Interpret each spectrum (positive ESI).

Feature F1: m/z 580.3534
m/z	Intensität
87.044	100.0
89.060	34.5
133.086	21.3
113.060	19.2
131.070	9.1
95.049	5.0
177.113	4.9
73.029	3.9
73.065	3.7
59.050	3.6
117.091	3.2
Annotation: Best ion formula, uncertain: C24H54NO14+. Likely class: Organooxygen compounds. RT 158 s.
Candidates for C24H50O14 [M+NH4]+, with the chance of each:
  OCCOCCOCCOCCOCCOCCOCCOCCOCCOCCOCCOCCOO, p=0.20
  OCCOCCOCCOCCOCCOCCOOCCOCCOCCOCCOCCOCCO, p=0.04
  something else, p=0.76
Peak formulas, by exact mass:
  177.113 C8H17O4+
  133.086 C6H13O3+
  131.070 C6H11O3+
  113.060 C6H9O2+
  95.049 C6H7O+
  89.060 C4H9O2+
  87.044 C4H7O2+

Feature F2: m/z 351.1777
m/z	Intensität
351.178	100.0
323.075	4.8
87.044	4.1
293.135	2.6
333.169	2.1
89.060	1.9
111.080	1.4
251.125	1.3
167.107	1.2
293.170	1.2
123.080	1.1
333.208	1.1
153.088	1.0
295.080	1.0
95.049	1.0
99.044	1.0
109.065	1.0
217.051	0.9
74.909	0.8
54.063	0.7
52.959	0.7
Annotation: Best ion formula, uncertain: C17H28NaO6+. RT 169 s.
Peak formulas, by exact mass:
  351.178 C17H28NaO6+ precursor
  293.135 C14H22NaO5+ (C3H6O lost)
  251.125 C12H20NaO4+ (C5H8O2 lost)
  167.107 C10H15O2+ (C7H13NaO4 lost)
  153.088 C7H14NaO2+ (C10H14O4 lost)
  123.080 C8H11O+
  111.080 C7H11O+
  109.065 C7H9O+
  99.044 C5H7O2+
  95.049 C6H7O+
  89.060 C4H9O2+
  87.044 C4H7O2+

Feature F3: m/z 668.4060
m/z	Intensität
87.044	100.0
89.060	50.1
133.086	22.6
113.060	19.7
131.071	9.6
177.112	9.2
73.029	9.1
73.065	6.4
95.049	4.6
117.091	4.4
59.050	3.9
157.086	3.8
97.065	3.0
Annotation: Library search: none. Formula: undetermined. Low-mass fragments fit 133.086 C6H13O3+, 131.071 C6H11O3+, 113.060 C6H9O2+, 89.060 C4H9O2+, 87.044 C4H7O2+, 73.065 C4H9O+, 73.029 C3H5O2+. Possible markers: 133.086 (polyethylene glycol unit), 89.060 (polyethylene glycol unit). RT 166 s.

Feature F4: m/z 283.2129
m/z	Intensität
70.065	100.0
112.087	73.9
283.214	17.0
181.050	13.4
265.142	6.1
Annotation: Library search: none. Candidate ion formulas, none certain: C14H27N4O2+ (71% of fragment height). The first would be C14H26N4O2 as [M+H]+. If C14H27N4O2+: main product ions: 112.087 C5H10N3+, 70.065 C4H8N+. RT 164 s.

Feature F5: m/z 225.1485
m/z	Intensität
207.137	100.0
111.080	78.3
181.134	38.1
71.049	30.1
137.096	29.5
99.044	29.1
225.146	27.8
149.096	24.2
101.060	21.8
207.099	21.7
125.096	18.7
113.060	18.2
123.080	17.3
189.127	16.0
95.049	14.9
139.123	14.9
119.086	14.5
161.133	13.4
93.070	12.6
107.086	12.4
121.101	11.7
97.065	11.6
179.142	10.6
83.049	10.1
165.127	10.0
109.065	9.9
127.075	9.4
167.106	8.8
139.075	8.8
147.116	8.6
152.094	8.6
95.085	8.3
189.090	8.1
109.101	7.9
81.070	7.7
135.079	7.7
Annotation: C13H21O3+; most likely C13H20O3 as [M+H]+. No structure assigned. RT 161 s.
Peak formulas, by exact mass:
  207.137 C13H19O2+ (H2O lost)
  189.127 C13H17O+ (2 H2O lost)
  179.142 C12H19O+ (CH2O2 lost)
  167.106 C10H15O2+ (C3H6O lost)
  165.127 C11H17O+ (C2H4O2 lost)
  161.133 C12H17+ (CH2O2 + H2O lost)
  149.096 C10H13O+ (C3H8O2 lost)
  139.075 C8H11O2+ (C5H10O lost)
  137.096 C9H13O+ (C4H8O2 lost)
  127.075 C7H11O2+ (C6H10O lost)
  125.096 C8H13O+ (C5H8O2 lost)
  123.080 C8H11O+ (C5H10O2 lost)
  121.101 C9H13+ (C4H8O3 lost)
  119.086 C9H11+ (C4H10O3 lost)
  113.060 C6H9O2+ (C7H12O lost)
  111.080 C7H11O+ (C6H10O2 lost)
  109.101 C8H13+ (C5H8O3 lost)
  109.065 C7H9O+ (C6H12O2 lost)
  107.086 C8H11+ (C5H10O3 lost)
  101.060 C5H9O2+ (C8H12O lost)
  99.044 C5H7O2+ (C8H14O lost)
  97.065 C6H9O+ (C7H12O2 lost)
  95.085 C7H11+ (C6H10O3 lost)
  95.049 C6H7O+ (C7H14O2 lost)
  93.070 C7H9+ (C6H12O3 lost)
  83.049 C5H7O+ (C8H14O2 lost)
  81.070 C6H9+ (C7H12O3 lost)
  71.049 C4H7O+ (C9H14O2 lost)

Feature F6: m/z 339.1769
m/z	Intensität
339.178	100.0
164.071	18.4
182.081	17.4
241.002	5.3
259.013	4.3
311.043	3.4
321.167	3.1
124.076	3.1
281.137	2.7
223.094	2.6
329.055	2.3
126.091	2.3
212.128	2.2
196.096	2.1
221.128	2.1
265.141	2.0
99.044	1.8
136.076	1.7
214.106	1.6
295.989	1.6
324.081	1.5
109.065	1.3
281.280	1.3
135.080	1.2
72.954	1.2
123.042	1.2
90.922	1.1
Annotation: Best ion formula, uncertain: C16H28NaO6+. A better scan would help confirm this. RT 162 s.

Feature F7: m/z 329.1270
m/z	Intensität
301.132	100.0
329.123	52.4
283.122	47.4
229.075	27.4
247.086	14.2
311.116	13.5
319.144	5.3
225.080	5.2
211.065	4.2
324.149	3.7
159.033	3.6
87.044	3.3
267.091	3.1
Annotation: Reads as metal adduct ion. RT 165 s.

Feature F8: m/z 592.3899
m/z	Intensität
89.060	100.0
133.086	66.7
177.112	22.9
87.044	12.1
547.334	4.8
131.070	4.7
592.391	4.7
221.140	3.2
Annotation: C26H58NO13+; most likely C26H54O13 as [M+NH4]+. No structure assigned. Likely class: Organooxygen compounds. RT 163 s.
Candidates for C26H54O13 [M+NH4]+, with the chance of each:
  CCOCCOCCOCCOCCOCCOCCOCCOCCOCCOCCOCCOCCO, p=0.43
  OCCOCCOCCOCCOCCOCCCCOCCOCCOCCOCCOCCOCCO, p=0.05
  something else, p=0.52
Peak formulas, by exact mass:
  592.391 C26H58NO13+ precursor
  547.334 C24H51O13+ (C2H7N lost)
  177.112 C8H17O4+
  133.086 C6H13O3+
  131.070 C6H11O3+
  89.060 C4H9O2+
  87.044 C4H7O2+

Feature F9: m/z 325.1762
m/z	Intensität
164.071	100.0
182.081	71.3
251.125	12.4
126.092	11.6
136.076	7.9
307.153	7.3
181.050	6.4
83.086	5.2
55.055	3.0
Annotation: Best ion formula, uncertain: C16H25N2O5+. The call may need more than this one scan. RT 156 s.
Peak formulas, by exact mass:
  182.081 C9H12NO3+ (C7H13NO2 lost)
  181.050 C9H9O4+ (C7H16N2O lost)
  164.071 C9H10NO2+ (C7H15NO3 lost)
  136.076 C8H10NO+ (C8H15NO4 lost)
  126.092 C7H12NO+ (C9H13NO4 lost)
  83.086 C6H11+

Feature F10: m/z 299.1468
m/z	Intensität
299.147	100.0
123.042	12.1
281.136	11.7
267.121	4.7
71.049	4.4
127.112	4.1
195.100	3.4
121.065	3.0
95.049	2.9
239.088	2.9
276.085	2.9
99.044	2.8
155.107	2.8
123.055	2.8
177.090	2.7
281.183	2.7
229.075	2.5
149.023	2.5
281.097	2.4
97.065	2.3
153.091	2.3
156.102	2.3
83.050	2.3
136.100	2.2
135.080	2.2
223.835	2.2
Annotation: Best ion formula, uncertain: C13H24NaO6+. A better scan would help confirm this. RT 162 s.
Peak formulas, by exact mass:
  299.147 C13H24NaO6+ precursor
  281.136 C13H22NaO5+ (H2O lost)
  267.121 C12H20NaO5+ (CH4O lost)
  239.088 C10H16NaO5+ (C3H8O lost)
  155.107 C9H15O2+ (C4H9NaO4 lost)
  153.091 C9H13O2+ (C4H11NaO4 lost)
  135.080 C9H11O+ (C4H13NaO5 lost)
  127.112 C8H15O+ (C5H9NaO5 lost)
  123.042 C5H8NaO2+ (C8H16O4 lost)
  121.065 C8H9O+ (C5H15NaO5 lost)
  99.044 C5H7O2+
  97.065 C6H9O+
  95.049 C6H7O+
  83.050 C5H7O+
  71.049 C4H7O+

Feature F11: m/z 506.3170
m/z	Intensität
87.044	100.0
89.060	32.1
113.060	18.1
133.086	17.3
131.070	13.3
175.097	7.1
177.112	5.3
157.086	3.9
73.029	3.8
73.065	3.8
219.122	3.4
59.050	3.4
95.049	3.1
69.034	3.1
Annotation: Best ion formula, uncertain: C21H48NO12+. Likely class: Organooxygen compounds. RT 157 s.
Candidates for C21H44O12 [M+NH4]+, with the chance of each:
  OCCOCCOCC(COCCOCCO)(COCCOCCO)COCCOCCO, p=0.10
  COC(O)COCCOCCOCCOCCOCCOCCOCCOCCOCCO, p=0.05
  something else, p=0.85
Peak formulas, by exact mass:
  177.112 C8H17O4+
  175.097 C8H15O4+
  133.086 C6H13O3+
  131.070 C6H11O3+
  113.060 C6H9O2+
  89.060 C4H9O2+
  87.044 C4H7O2+

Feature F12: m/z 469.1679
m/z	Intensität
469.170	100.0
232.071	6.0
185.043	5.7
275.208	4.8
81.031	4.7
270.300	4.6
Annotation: Best ion formula, uncertain: C20H30NaO11+. RT 166 s.
Candidates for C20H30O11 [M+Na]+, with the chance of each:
  crosatoside B, CC1OC(OC2C(OCCc3ccc(O)cc3)OC(CO)C(O)C2O)C(O)C(O)C1O, p=0.23
  COc1ccc(CCOC2OC(COC3OC(CO)C(O)C3O)C(O)C(O)C2O)cc1, p=0.07
  OCC1OC(OCC2OC(OCCc3ccccc3)C(O)C(O)C2O)C(O)C(O)C1O, p=0.04
  COc1ccc(COC2OC(COC3OC(C)C(O)C(O)C3O)C(O)C(O)C2O)cc1, p=0.03
  something else, p=0.63
Peak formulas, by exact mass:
  469.170 C20H30NaO11+ precursor
  232.071 C11H13NaO4+•
  185.043 C6H10NaO5+
  81.031 C3H6NaO+

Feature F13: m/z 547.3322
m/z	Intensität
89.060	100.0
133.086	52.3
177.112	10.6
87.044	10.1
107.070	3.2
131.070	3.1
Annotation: [M+H]+ of C24H50O13; best candidate, uncertain: dodecaethylene glycol, OCCOCCOCCOCCOCCOCCOCCOCCOCCOCCOCCOCCO. Likely class: Organooxygen compounds. RT 163 s.
Candidates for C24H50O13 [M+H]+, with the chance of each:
  dodecaethylene glycol, OCCOCCOCCOCCOCCOCCOCCOCCOCCOCCOCCOCCO, p=0.60
  something else, p=0.40
Peak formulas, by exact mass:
  177.112 C8H17O4+
  133.086 C6H13O3+
  89.060 C4H9O2+
  87.044 C4H7O2+

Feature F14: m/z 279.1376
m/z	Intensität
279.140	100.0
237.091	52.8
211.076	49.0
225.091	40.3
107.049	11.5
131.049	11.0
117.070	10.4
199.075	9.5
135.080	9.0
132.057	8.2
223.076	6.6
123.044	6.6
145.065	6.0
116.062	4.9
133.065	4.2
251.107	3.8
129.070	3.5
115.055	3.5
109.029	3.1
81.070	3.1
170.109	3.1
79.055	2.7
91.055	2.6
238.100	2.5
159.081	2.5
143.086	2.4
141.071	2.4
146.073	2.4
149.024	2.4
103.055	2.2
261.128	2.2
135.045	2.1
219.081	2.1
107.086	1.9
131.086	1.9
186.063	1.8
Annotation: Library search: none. Candidate ion formulas, none certain: C19H19O2+ (100% of fragment height). If C19H19O2+: peaks explained: 261.128 C19H17O+, 251.107 C17H15O2+, 237.091 C16H13O2+, 225.091 C15H13O2+, 223.076 C15H11O2+, 211.076 C14H11O2+, 199.075 C13H11O2+, 159.081 C11H11O+, 145.065 C10H9O+, 143.086 C11H11+, 141.071 C11H9+, 135.080 C9H11O+, 135.045 C8H7O2+, 133.065 C9H9O+, 131.049 C9H7O+, 129.070 C10H9+, 123.044 C7H7O2+, 117.070 C9H9+, 115.055 C9H7+, 109.029 C6H5O2+, 107.049 C7H7O+, 103.055 C8H7+, 91.055 C7H7+, 81.070 C6H9+, 79.055 C6H7+. Neutral losses: C3H6 to 237.091, C4H8 to 223.076, C5H8 to 211.076. RT 158 s.

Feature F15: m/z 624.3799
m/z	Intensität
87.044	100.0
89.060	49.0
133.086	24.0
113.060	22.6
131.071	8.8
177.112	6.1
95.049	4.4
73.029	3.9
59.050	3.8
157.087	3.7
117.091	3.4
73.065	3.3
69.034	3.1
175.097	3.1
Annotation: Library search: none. Formula: undetermined. Low-mass fragments fit 133.086 C6H13O3+, 131.071 C6H11O3+, 113.060 C6H9O2+, 89.060 C4H9O2+, 87.044 C4H7O2+. Possible markers: 133.086 (polyethylene glycol unit), 89.060 (polyethylene glycol unit). RT 162 s.

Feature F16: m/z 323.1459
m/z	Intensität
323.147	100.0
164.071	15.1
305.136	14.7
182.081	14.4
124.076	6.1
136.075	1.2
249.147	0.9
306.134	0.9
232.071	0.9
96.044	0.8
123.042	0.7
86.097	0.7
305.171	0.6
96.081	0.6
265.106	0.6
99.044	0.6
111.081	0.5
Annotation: Composition C15H24NaO6+; not identified further. A better scan would help confirm this. RT 158 s.

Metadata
Species: Homo sapiens
Mass spectrometer: Q Exactive
Sample: time: day 18; clinical group: Staphylococcus aureus device infection; method: C18 reverse phase, positive ESI, Q Exactive; material: feces swab; treatment: bacteriophage therapy with antibiotics; extract: ethanol-water (9:1)
Study: Bacteriophage
Repository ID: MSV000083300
